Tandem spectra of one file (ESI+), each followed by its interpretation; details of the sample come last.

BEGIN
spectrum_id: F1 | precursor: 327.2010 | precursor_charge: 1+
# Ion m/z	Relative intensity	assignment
87.0435	31
89.0592	1000	C4H9O2+ (piece *CCOCCO)
107.0697	81	C4H11O3+ (piece *OCCOCCO)
133.0855	905	C6H13O3+ (piece *CCOCCOCCO)
177.1115	171	C8H17O4+ (piece *CCOCCOCCOCCO)
253.1219	30
267.1364	34
281.1214	48
281.1506	45
282.1329	35
309.1155	49
309.1483	91
310.1277	73
327.1967	346	C14H31O8+ precursor
END
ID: Likely heptaethylene glycol, OCCOCCOCCOCCOCCOCCOCCO (C14H30O8, [M+H]+). Eluted at 3.0 min.
Candidates for C14H30O8 [M+H]+, with the chance of each: heptaethylene glycol, OCCOCCOCCOCCOCCOCCOCCO 84%; none of these 16%

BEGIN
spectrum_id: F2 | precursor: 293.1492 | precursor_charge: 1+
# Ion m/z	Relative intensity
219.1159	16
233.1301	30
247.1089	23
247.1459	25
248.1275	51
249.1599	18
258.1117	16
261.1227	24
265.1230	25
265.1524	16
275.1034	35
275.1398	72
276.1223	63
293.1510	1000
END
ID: Neutral losses: NH3 to 276.1223, CH4O to 261.1227, CO2 to 249.1599, CH3NO to 248.1275. No formula scored well. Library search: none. Eluted at 3.1 min.

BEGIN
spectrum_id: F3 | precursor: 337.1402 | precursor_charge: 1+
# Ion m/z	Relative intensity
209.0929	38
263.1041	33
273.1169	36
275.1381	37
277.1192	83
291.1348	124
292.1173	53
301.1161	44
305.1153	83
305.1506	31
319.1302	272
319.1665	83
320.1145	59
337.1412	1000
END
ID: Neutral losses: CH3NO to 292.1173, CH2O2 to 291.1348, C2H4O2 to 277.1192. No formula scored well. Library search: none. Eluted at 3.2 min.

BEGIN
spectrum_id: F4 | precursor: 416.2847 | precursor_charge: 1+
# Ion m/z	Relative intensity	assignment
89.0591	710	C4H9O2+
133.0853	1000	C6H13O3+
177.1115	308	C8H17O4+
327.2014	57
357.1453	62
371.1207	57
371.1617	133
371.2254	197	C16H35O9+ (loss of C2H7N)
372.1508	60
384.1574	56
398.1312	79
398.1704	105
399.1172	66
399.1558	181
END
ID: Best ion formula, uncertain: C18H42NO9+. Eluted at 3.2 min.
Candidates for C18H38O9 [M+NH4]+, with the chance of each: 3,6,9,12,15,18,21,24-octaoxahexacosan-1-ol, CCOCCOCCOCCOCCOCCOCCOCCOCCO 30%; none of these 70%

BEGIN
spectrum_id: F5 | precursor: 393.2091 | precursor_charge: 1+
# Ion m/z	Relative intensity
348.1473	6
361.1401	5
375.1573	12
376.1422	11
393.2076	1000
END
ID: Best ion formula, uncertain: C16H34NaO9+. This ion alone may not settle the call. Eluted at 3.2 min.

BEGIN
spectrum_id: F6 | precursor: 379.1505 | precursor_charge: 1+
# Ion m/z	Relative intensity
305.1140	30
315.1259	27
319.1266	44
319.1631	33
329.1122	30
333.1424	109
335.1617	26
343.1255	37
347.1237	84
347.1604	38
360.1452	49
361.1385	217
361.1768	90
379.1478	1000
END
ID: Neutral losses: H2O to 361.1385, CH4O to 347.1237. No formula scored well. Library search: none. Eluted at 3.3 min.

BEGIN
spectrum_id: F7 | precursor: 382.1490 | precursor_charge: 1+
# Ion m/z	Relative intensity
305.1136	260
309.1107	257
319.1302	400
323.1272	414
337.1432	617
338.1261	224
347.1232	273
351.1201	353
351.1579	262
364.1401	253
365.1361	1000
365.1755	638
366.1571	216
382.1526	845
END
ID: No formula scored well. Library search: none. Eluted at 3.3 min.

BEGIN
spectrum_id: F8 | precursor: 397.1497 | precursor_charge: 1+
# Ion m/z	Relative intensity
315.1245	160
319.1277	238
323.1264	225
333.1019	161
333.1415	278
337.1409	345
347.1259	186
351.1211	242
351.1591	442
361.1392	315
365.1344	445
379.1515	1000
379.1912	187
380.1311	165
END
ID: Reads as metal adduct ion. Eluted at 3.3 min.

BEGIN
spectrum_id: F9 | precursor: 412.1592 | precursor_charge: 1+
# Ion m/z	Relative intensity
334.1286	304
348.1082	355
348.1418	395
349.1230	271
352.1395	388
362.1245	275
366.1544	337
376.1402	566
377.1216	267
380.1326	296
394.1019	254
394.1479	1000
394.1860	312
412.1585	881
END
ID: Best ion formula, uncertain: C19H26NO9+. This scan alone may not settle the call. Eluted at 3.4 min.

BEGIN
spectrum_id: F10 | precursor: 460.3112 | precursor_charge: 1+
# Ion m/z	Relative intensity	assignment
89.0592	970	C4H9O2+
90.0622	84
133.0855	1000	C6H13O3+
177.1113	302	C8H17O4+
361.1282	98
379.1379	170
400.1448	93
414.1585	140
416.1783	88
424.1424	95
425.1425	76
428.1435	80
442.1490	340
442.1952	216
END
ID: C20H46NO10+; most likely C20H42O10 as [M+NH4]+. No structure assigned. Likely class: Organooxygen compounds. Eluted at 3.5 min.
Candidates for C20H42O10 [M+NH4]+, with the chance of each: PEG-10EO, CCOCCOCCOCCOCCOCCOCCOCCOCCOCCO 19%; OCCOCCOCCOCCOCCCCOCCOCCOCCOCCO 5%; OCCOCCOCCOCCCCOCCOCCOCCOCCOCCO (in silico) 4%; none of these 72%

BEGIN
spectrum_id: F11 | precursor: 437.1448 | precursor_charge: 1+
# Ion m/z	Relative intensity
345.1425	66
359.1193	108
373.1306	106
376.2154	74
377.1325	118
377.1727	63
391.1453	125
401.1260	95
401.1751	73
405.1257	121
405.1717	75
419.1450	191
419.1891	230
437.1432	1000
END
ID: Best ion formula, uncertain: C21H25O10+. This scan alone may not settle the call. Eluted at 3.5 min.

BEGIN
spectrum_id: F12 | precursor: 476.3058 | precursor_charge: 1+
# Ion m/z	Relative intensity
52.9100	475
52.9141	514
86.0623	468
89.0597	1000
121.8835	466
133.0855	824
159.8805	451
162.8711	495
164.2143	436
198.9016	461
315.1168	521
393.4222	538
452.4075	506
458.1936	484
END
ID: Likely decaethylene glycol, OCCOCCOCCOCCOCCOCCOCCOCCOCCOCCO (C20H42O11, [M+NH4]+). Eluted at 3.6 min.

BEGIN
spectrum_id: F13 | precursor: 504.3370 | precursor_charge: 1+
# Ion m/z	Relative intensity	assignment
87.0433	48	C4H7O2+
89.0592	835	C4H9O2+
107.0699	57	C4H11O3+
131.0696	36
133.0854	1000	C6H13O3+
151.0963	27
175.0960	27
177.1117	249	C8H17O4+
221.1394	31
459.1793	31
459.2886	30
472.1775	39
486.1909	67
487.1815	32
END
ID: Tentatively CCOCCOCCOCCOCCOCCOCCOCCOCCOCCOCCO (C22H46O11, [M+NH4]+). Likely class: Organooxygen compounds. Eluted at 3.6 min.
Candidates for C22H46O11 [M+NH4]+, with the chance of each: CCOCCOCCOCCOCCOCCOCCOCCOCCOCCOCCO 62%; OCCOCCOCCOCCOCCCCOCCOCCOCCOCCOCCO 3%; none of these 35%

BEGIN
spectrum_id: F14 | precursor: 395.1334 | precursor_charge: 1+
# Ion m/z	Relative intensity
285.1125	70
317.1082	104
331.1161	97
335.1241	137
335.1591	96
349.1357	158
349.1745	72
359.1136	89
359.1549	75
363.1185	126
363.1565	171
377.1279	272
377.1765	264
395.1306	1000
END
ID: Best ion formula, uncertain: C19H23O9+. This scan alone may not settle the call. Eluted at 3.7 min.

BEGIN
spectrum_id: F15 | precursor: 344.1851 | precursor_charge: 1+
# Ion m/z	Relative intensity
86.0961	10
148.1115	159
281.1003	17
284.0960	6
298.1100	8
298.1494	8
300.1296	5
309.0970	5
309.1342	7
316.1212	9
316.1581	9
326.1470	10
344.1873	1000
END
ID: Formula candidates: C20H26NO4+ (score 0.63, explains 42%). If C20H26NO4+: fragment formulas: 148.1115 C10H14N+, 86.0961 C5H12N+. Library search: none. Eluted at 3.7 min.

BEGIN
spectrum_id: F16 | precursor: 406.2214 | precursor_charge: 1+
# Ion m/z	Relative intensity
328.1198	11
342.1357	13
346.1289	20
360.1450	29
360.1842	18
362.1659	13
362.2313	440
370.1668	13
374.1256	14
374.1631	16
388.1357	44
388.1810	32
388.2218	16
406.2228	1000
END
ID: Reads as calcium adduct ion (CaC16H36N3O6+). Eluted at 3.8 min.

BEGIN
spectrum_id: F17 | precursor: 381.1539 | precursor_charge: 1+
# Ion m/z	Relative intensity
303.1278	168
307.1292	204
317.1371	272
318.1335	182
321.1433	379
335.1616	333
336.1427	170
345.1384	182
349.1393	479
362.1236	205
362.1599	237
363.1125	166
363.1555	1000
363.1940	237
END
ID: The ion is C19H25O8+. This scan alone may not settle the call. Eluted at 3.9 min.

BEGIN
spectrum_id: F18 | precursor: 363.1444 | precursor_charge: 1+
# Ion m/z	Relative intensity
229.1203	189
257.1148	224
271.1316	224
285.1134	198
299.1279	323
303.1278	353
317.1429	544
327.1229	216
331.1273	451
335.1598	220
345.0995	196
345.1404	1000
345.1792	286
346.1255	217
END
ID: Neutral losses: 2 H2O to 327.1229, CH2O2 + H2O to 299.1279. No formula scored well. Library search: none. Eluted at 3.9 min.

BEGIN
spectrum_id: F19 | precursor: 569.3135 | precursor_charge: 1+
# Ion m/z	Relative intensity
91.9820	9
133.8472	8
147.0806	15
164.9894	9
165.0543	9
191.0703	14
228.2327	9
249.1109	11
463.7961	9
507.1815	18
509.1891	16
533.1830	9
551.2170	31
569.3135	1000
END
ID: The ion is C24H50NaO13+. This ion alone may not settle the call. Eluted at 4.0 min.

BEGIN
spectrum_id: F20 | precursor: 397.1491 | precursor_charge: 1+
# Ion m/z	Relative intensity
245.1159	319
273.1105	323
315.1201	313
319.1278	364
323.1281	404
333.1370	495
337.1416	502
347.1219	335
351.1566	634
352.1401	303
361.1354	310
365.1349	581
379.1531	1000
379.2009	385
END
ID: Best ion formula, uncertain: C19H25O9+. This ion alone may not settle the call. Eluted at 4.0 min.

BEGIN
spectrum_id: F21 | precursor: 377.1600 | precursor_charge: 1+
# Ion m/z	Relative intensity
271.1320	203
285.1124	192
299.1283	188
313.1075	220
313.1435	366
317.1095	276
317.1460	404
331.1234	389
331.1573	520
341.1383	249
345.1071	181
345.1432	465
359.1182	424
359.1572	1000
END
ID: Neutral losses: 2 H2O to 341.1383, CH2O2 + H2O to 313.1435. No formula scored well. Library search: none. Eluted at 4.1 min.

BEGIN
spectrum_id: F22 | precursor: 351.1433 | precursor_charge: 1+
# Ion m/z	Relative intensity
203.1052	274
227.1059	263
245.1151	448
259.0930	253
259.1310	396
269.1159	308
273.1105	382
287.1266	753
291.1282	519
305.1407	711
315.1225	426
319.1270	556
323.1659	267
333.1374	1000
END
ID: C18H23O7+; most likely C18H22O7 as [M+H]+. No structure assigned. Eluted at 4.2 min.

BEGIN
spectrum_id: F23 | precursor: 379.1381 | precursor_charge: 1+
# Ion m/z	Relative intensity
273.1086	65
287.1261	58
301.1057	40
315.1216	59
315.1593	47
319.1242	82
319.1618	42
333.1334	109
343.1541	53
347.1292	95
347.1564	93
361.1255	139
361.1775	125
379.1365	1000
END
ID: The ion is C19H23O8+. Eluted at 4.3 min.

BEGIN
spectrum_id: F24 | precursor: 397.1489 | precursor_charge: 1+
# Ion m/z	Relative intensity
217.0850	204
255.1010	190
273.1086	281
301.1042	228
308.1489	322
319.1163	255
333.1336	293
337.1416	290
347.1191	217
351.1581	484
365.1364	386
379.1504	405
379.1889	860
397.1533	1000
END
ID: Neutral losses: C6H12O6 to 217.0850. No formula scored well. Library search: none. Eluted at 4.4 min.

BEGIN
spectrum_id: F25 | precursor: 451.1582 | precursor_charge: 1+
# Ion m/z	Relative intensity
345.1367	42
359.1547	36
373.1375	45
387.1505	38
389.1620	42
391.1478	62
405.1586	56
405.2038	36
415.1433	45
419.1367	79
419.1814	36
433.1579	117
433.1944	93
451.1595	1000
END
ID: The ion is C22H27O10+. This scan alone may not settle the call. Eluted at 4.4 min.

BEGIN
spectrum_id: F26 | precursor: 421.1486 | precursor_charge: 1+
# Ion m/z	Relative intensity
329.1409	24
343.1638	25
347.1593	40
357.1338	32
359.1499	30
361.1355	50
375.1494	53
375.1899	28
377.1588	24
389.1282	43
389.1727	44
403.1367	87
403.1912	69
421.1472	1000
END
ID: Best ion formula, uncertain: C21H25O9+. Eluted at 4.4 min.

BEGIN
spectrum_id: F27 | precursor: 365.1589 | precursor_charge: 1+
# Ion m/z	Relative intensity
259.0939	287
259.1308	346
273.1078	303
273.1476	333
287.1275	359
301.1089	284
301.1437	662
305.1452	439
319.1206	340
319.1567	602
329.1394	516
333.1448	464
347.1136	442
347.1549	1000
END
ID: No formula scored well. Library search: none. Eluted at 4.5 min.

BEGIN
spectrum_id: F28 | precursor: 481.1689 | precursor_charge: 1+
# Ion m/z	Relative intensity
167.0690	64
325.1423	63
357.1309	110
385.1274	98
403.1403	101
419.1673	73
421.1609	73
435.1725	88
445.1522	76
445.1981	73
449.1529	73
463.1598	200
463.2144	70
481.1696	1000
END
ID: No formula scored well. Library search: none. Eluted at 4.5 min.

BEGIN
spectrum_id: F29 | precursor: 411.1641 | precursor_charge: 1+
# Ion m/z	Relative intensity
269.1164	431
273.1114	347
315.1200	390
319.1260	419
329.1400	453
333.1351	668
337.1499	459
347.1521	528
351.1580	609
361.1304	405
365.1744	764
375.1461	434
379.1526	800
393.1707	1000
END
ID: Best ion formula, uncertain: C20H27O9+. This scan alone may not settle the call. Eluted at 4.6 min.

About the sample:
Source given for the study: environmental samples
Instrument: Q Exactive
Study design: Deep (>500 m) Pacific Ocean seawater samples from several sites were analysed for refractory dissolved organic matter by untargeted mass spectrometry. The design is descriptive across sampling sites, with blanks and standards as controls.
Run details: material: deep seawater dissolved organic matter; setting: California Current Ecosystem, deep water (>500 m)
Title: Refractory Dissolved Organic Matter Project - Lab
